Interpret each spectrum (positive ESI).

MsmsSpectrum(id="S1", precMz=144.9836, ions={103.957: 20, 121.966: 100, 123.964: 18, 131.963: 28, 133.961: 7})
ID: Reads as inorganic or metal-containing ion. Retention time: 500 s.

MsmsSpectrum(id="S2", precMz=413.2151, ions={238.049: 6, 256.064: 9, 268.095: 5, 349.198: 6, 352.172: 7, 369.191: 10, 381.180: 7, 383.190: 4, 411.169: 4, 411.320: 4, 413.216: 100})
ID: Best ion formula, uncertain: C15H30N6NaO6+. This ion alone may not settle the call. Retention time: 564 s.
Fragment ions: 256.064: C6H11N5NaO5+; 349.198: C14H26N6NaO3+ (loss of CH2O2 + H2O); 381.180: C14H26N6NaO5+ (loss of CH4O)

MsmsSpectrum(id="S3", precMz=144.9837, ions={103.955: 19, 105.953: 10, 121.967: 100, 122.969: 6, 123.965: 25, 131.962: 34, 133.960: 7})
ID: Best ion formula, uncertain: C5H2N2NaS+. The call may need more than this one scan. Much of the strong signal is not assigned to this ion. Retention time: 527 s.

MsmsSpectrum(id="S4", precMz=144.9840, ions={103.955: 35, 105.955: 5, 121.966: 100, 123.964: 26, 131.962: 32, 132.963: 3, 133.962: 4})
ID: Reads as inorganic or metal-containing ion. Retention time: 651 s.

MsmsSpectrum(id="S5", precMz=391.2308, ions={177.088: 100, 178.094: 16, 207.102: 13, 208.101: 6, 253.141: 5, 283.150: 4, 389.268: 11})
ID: Likely Hexa(methoxymethyl)melamine, COCN(COC)c1nc(N(COC)COC)nc(N(COC)COC)n1 (C15H30N6O6, [M+H]+). Class: Organonitrogen compounds. Retention time: 571 s.
Fragment ions: 208.101: C5H14N5O4+
Possible structures for C15H30N6O6 [M+H]+ (probability): Hexa(methoxymethyl)melamine, COCN(COC)c1nc(N(COC)COC)nc(N(COC)COC)n1, p=89%; other, p=11%

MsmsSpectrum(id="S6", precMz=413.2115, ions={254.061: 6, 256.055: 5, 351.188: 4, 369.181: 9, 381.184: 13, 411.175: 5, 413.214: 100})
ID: Best ion formula, uncertain: C15H30N6NaO6+. Retention time: 587 s.
Fragment ions: 254.061: C9H13NNaO6+; 256.055: C7H11N3NaO6+; 369.181: C13H26N6NaO5+ (loss of C2H4O); 381.184: C14H26N6NaO5+ (loss of CH4O); 413.214: C15H30N6NaO6+ (precursor)
Possible structures for C15H30N6O6 [M+Na]+ (probability): COCN(CCO)c1nc(N(CCO)COC)nc(N(COC)COC)n1, p=38%; other, p=62%

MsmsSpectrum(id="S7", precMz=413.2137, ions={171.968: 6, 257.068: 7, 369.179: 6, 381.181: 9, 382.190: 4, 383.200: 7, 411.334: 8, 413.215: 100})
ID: Likely Hexa(methoxymethyl)melamine, COCN(COC)c1nc(N(COC)COC)nc(N(COC)COC)n1 (C15H30N6O6, [M+Na]+). Retention time: 534 s.
Fragment ions: 381.181: C14H26N6NaO5+ (loss of CH4O); 383.200: C14H28N6NaO5+ (loss of CH2O); 413.215: C15H30N6NaO6+ (precursor)
Possible structures for C15H30N6O6 [M+Na]+ (probability): Hexa(methoxymethyl)melamine, COCN(COC)c1nc(N(COC)COC)nc(N(COC)COC)n1, p=71%; other, p=29%

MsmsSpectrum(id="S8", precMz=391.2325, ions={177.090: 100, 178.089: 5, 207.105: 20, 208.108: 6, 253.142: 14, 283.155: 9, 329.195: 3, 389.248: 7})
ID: Likely formula C15H30N6O6 ([M+H]+, ion C15H31N6O6+). Class: Organonitrogen compounds. Retention time: 629 s.
Fragment ions: 177.090: C11H13O2+
Possible structures for C15H30N6O6 [M+H]+ (probability): Hexa(methoxymethyl)melamine, COCN(COC)c1nc(N(COC)COC)nc(N(COC)COC)n1, p=30%; other, p=70%

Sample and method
Material: retention time standard mix
Run type: standard
Project: 3D Nightshades Soils, Blanks, Standards
Tags: Plants, Soil, Untargeted Metabolomics, Metabolomics
Repository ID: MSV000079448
